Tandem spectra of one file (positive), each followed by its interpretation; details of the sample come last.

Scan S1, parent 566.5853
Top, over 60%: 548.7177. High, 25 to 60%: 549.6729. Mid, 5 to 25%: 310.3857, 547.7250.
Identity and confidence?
Likely inorganic or metal-containing ion. Retention time: 3464 s.

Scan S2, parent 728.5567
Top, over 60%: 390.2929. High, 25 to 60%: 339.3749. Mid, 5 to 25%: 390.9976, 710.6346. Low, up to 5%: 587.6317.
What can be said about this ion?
A weak lead: PE 36:1, C41H80NO8P, [M+H-H2O]+. A better scan would help confirm this. Retention time: 3469 s.

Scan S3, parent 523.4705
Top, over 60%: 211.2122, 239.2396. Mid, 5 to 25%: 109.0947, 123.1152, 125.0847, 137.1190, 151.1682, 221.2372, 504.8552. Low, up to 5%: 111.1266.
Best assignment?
Composition C33H63O4+; not identified further. A better scan would help confirm this. Retention time: 3481 s.

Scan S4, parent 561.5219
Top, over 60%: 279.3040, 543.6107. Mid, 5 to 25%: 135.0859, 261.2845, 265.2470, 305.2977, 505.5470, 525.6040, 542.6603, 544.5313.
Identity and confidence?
Tentative composition C37H69O3+. A better scan would help confirm this. Retention time: 3460 s.

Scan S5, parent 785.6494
Top, over 60%: 184.0367 [C4H11NO5P+]. Mid, 5 to 25%: 726.5933, 767.7350. Low, up to 5%: 184.7990, 602.5498, 644.7273, 725.6340 [C43H86N2O4P+ loss of C2H4O2].
Which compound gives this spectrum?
Probably SM 40:2;O2, C45H89N2O6P, as [M+H]+. Retention time: 3488 s.

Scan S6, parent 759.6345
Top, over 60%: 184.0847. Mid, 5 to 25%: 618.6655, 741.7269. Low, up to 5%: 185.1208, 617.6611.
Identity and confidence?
A weak lead: SM 38:1;O2, C43H87N2O6P, [M+H]+. Retention time: 3484 s.

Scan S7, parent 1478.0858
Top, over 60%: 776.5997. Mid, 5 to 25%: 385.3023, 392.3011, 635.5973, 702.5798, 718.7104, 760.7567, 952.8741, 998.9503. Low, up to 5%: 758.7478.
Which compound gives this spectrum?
Tentative composition C82H156N2NaO14P2+. Another ion of the same compound would help confirm this. Some main peaks are unassigned, so the spectrum may be mixed. Retention time: 3457 s.

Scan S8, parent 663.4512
Top, over 60%: 495.2646 [C30H40O4P+], 551.3277 [C34H48O4P+]. Mid, 5 to 25%: 439.2028 [C26H32O4P+], 607.3901 [C38H56O4P+ loss of C4H8]. Low, up to 5%: 663.4497 [C42H64O4P+ (precursor)].
Annotation?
[M+H]+ of C42H63O4P; probably Tris(2,4-di-tert-butylphenyl)phosphate, CC(C)(C)c1ccc(OP(=O)(Oc2ccc(C(C)(C)C)cc2C(C)(C)C)Oc2ccc(C(C)(C)C)cc2C(C)(C)C)c(C(C)(C)C)c1 or a near isomer. Likely class: Organic phosphoric acids and derivatives. Retention time: 3487 s.
Chance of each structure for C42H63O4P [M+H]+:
  Tris(2,4-di-tert-butylphenyl)phosphate, CC(C)(C)c1ccc(OP(=O)(Oc2ccc(C(C)(C)C)cc2C(C)(C)C)Oc2ccc(C(C)(C)C)cc2C(C)(C)C)c(C(C)(C)C)c1: 0.40
  tris(3,5-ditert-butylphenyl) phosphate, CC(C)(C)c1cc(OP(=O)(Oc2cc(C(C)(C)C)cc(C(C)(C)C)c2)Oc2cc(C(C)(C)C)cc(C(C)(C)C)c2)cc(C(C)(C)C)c1: 0.04
  something else: 0.56

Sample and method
Species: Homo sapiens
Mass spectrometer: LTQ Orbitrap Velos
Study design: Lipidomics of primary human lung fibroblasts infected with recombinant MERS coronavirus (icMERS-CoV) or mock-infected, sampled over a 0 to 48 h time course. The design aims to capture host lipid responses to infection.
Sample: method: lipidomics LC-MS/MS, HSST3 column, positive mode; material: primary lung fibroblasts; treatment: mock infection (control); time: 24 h
Project: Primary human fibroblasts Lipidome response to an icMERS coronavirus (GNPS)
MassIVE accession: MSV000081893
